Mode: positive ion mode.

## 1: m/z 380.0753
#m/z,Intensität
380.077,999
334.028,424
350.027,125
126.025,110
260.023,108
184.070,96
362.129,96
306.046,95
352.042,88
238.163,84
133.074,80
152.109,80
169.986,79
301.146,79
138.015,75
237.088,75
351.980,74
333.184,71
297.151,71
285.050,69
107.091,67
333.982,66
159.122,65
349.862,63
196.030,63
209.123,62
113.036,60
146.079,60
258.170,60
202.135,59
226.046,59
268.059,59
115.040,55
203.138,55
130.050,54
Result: Mass differences fit C2H4 to 352.042. Fragments with one fitting formula: 130.050 C5H8NO3+. Formula: undetermined. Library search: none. Observed at 161 s.

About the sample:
Source given for the study: animalia
Acquired on: maXis
Preparation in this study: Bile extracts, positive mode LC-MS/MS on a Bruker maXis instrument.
Method: positive mode LC-MS/MS, maXis
Material: bile
Study: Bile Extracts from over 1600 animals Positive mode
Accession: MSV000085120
